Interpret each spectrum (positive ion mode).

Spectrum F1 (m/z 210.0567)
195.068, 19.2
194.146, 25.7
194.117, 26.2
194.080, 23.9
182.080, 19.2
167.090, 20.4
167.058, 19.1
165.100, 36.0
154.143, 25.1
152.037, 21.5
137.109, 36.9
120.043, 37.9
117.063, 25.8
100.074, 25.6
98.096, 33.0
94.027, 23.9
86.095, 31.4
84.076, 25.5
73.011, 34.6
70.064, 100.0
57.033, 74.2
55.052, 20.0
The ion is C10H12NO2S+. This scan alone may not settle the call. Some main peaks are unassigned, so the spectrum may be mixed. Eluted at 1.6 min.

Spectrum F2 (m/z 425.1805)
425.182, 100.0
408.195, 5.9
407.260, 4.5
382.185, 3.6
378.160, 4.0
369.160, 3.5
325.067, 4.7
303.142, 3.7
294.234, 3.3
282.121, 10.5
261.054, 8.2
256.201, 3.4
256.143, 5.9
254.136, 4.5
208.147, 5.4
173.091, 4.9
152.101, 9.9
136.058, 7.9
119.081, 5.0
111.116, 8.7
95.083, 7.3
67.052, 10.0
Small ions: 111.116 C8H15+. No formula scored well. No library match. Eluted at 1.9 min.

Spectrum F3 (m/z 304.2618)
188.994, 10.5
160.110, 19.7 = C11H14N+
157.171, 10.9
143.083, 20.9
129.067, 28.6
123.113, 10.6
120.081, 21.6 = C8H10N+
116.053, 17.7
109.098, 17.5
105.069, 42.5 = C8H9+
104.045, 12.0
97.100, 17.1 = C7H13+
91.053, 100.0 = C7H7+
83.083, 16.2
82.066, 15.5 = C5H8N+
81.065, 13.3
70.072, 14.8
69.069, 34.4 = C5H9+
68.045, 17.3
65.036, 10.5
57.069, 16.8 = C4H9+
55.053, 40.6 = C4H7+
Ion formula probably C20H34NO+. Eluted at 2.1 min.
Candidates for C20H33NO [M+H]+, with the chance of each: Vitroprocine H, CCCCC=CCCCCCC(O)C(N)Cc1ccccc1 (15%) | 2-amino-1-phenyltetradec-6-en-3-ol, CCCCCCCC=CCCC(O)C(N)Cc1ccccc1 (6%) | CC1(CCc2cccc(C(O)CCN)c2)CCCCCCC1 (6%) | something else (73%)

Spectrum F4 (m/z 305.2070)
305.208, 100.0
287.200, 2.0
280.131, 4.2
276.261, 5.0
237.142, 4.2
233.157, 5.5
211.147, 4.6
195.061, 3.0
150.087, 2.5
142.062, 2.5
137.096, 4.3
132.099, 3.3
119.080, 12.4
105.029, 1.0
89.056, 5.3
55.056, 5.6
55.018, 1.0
Small ions: 119.080 C4H11N2O2+, 55.056 C4H7+, 55.018 C3H3O+. No formula scored well. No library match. Eluted at 2.2 min.

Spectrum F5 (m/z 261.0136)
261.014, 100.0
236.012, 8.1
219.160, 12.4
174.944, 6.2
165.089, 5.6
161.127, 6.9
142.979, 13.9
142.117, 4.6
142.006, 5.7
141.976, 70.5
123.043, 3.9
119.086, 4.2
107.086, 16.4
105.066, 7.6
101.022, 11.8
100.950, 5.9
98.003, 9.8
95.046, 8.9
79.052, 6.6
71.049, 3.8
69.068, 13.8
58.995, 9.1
Small ions: 69.068 C5H9+. Ranked ion formulas (unconfirmed): C6H10N2NaO6S+ (62% of fragment height). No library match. Eluted at 2.3 min.

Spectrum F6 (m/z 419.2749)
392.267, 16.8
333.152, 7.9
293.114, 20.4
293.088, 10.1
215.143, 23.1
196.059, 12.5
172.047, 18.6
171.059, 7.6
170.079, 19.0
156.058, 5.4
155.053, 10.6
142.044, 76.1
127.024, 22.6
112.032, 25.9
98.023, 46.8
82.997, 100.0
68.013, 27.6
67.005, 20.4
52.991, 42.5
Precursor loses HCN to 392.267. Small ions: 68.013 C3H2NO+. No formula scored well. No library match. Eluted at 2.6 min.

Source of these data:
Source: Antarctic bacteria
Instrument: Agilent QTOF
Treatment: sodium nitroprusside (SNP)
Dataset: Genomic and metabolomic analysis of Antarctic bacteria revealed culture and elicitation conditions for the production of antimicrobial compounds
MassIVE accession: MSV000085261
